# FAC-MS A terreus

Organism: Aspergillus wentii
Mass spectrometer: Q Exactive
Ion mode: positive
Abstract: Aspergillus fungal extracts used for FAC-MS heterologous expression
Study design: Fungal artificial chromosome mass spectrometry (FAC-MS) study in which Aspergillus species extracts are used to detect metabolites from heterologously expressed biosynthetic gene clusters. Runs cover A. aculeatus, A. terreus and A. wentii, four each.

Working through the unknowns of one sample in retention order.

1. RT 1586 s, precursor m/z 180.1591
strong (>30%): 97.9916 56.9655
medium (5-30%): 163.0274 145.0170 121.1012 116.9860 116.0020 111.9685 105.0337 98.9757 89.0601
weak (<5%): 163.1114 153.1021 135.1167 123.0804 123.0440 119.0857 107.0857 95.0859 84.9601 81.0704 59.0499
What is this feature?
Formula: undetermined. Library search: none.

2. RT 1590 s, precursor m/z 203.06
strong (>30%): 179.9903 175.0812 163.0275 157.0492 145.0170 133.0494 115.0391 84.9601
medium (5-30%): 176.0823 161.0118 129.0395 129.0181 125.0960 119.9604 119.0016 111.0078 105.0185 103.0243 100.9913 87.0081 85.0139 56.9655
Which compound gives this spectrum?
Small ions: 125.0960 C8H13O+. Formula: undetermined. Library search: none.

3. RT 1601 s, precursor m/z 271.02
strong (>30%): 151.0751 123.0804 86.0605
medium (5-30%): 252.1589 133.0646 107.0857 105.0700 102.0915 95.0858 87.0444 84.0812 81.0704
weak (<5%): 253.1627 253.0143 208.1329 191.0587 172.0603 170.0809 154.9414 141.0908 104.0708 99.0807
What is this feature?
Small ions: 87.0444 C4H7O2+. Formula: undetermined. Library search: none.

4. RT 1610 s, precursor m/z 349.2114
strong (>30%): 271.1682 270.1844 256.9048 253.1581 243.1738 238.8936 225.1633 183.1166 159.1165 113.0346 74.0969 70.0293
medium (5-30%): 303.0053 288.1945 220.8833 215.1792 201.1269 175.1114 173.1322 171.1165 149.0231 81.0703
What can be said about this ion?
Small ions: 173.1322 C13H17+, 171.1165 C13H15+, 159.1165 C12H15+, 113.0346 C4H5N2O2+. Formula: undetermined. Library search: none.

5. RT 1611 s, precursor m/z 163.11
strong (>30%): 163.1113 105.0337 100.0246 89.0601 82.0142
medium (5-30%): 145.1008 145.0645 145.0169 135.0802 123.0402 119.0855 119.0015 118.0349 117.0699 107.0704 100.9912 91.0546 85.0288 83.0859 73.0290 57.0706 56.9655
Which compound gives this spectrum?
Small ions: 145.1008 C11H13+, 135.0802 C9H11O+, 119.0855 C9H11+, 117.0699 C9H9+, 91.0546 C7H7+, 89.0601 C4H9O2+. Formula: undetermined. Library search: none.

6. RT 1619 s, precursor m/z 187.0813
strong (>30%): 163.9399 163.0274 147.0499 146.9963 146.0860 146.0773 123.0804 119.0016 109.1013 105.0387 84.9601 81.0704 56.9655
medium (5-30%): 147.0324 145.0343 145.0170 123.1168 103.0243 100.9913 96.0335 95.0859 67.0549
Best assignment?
Formula: undetermined. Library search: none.

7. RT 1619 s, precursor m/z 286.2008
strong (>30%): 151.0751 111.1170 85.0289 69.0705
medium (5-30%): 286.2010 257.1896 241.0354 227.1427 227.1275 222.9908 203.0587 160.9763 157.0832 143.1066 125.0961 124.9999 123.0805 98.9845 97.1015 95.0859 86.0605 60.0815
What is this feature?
Small ions: 143.1066 C8H15O2+, 125.0961 C8H13O+, 123.0805 C8H11O+, 111.1170 C8H15+, 97.1015 C7H13+. Formula: undetermined. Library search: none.

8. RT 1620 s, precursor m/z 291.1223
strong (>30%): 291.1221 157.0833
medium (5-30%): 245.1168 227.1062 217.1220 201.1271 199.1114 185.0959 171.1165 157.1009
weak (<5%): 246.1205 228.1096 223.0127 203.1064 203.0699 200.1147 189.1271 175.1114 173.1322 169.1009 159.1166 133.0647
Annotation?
Small ions: 173.1322 C13H17+, 171.1165 C13H15+, 169.1009 C13H13+, 159.1166 C12H15+, 157.1009 C12H13+. Formula: undetermined. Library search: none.

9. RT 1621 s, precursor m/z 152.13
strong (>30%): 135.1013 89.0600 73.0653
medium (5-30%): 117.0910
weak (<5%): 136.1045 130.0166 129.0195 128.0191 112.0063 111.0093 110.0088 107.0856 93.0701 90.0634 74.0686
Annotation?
Formula: undetermined. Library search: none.

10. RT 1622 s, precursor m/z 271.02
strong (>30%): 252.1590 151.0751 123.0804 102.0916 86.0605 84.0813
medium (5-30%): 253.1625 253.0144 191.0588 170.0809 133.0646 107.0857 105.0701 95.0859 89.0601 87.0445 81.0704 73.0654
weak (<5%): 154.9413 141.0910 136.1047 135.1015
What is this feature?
Formula: undetermined. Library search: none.

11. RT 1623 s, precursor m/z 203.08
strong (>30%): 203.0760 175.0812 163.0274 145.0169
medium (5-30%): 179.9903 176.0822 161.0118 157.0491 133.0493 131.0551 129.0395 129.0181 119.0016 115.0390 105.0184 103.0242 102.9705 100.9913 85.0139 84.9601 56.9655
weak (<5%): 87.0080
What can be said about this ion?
Small ions: 157.0491 C7H9O4+, 133.0493 C5H9O4+, 129.0181 C5H5O4+. Formula: undetermined. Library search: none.

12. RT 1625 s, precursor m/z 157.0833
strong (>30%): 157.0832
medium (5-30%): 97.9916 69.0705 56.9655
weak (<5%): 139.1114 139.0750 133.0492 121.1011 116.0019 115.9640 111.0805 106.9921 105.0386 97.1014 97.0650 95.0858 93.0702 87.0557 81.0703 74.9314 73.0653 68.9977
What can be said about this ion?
Formula: undetermined. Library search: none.

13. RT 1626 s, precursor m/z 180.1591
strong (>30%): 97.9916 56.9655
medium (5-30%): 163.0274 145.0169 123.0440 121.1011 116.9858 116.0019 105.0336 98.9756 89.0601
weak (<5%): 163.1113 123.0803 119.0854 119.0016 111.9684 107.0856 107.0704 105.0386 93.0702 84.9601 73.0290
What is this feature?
Formula: undetermined. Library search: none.

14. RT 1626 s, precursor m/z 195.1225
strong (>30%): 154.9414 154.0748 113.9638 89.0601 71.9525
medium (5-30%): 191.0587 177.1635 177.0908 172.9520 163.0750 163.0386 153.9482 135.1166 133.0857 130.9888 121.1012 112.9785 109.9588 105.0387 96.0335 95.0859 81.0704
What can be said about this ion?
Small ions: 133.0857 C6H13O3+, 95.0859 C7H11+. Formula: undetermined. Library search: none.

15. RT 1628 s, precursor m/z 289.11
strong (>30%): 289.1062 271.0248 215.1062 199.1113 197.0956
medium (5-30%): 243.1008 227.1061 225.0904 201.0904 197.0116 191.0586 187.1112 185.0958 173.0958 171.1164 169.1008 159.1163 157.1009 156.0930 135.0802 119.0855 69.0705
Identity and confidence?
Likely calcium adduct ion: CaC13H22O3Na+. Estimated probability 0.55.

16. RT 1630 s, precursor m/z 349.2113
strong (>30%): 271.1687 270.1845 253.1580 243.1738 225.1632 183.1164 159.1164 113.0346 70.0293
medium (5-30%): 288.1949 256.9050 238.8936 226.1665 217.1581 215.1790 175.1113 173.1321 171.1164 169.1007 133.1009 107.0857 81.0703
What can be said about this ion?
Small ions: 173.1321 C13H17+, 171.1164 C13H15+, 169.1007 C13H13+, 159.1164 C12H15+, 133.1009 C10H13+, 113.0346 C4H5N2O2+, 107.0857 C8H11+. Formula: undetermined. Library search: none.

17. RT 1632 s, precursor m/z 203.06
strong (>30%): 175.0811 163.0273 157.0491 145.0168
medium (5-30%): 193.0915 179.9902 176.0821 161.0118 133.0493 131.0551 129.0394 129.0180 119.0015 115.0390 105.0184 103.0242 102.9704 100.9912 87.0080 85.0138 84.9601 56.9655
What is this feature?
Formula: undetermined. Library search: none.

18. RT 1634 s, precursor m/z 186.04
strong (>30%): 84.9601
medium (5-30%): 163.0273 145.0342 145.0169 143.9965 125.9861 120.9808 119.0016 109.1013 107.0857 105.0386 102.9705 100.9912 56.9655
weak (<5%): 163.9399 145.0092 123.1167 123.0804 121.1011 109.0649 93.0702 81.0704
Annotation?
Formula: undetermined. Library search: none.

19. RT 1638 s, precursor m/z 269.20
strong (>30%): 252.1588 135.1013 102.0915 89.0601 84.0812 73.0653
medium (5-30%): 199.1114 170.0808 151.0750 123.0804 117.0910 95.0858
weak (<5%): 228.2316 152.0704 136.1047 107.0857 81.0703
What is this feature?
Possibly a dimer of the ion at 135.1013. Small ions: 95.0858 C7H11+. Formula: undetermined. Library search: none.

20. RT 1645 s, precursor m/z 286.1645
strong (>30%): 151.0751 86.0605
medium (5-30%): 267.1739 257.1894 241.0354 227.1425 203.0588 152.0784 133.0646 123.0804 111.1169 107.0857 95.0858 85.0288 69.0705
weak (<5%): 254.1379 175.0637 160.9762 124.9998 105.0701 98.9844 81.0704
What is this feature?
Small ions: 151.0751 C9H11O2+, 123.0804 C8H11O+, 111.1169 C8H15+, 107.0857 C8H11+, 95.0858 C7H11+. Formula: undetermined. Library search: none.

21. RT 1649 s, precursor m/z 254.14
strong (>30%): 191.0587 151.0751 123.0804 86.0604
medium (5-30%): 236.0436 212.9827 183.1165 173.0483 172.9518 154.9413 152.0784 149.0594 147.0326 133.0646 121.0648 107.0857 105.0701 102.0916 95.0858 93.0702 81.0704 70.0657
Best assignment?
Small ions: 151.0751 C9H11O2+, 123.0804 C8H11O+, 121.0648 C8H9O+, 107.0857 C8H11+, 105.0701 C8H9+, 102.0916 C5H12NO+, 95.0858 C7H11+, 93.0702 C7H9+. Formula: undetermined. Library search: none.

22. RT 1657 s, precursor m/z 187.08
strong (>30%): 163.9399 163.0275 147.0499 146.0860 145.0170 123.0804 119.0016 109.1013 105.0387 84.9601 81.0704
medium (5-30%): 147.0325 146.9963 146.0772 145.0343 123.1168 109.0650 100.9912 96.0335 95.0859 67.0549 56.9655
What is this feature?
Small ions: 123.1168 C9H15+, 123.0804 C8H11O+, 109.1013 C8H13+, 109.0650 C7H9O+, 95.0859 C7H11+. Formula: undetermined. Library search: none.
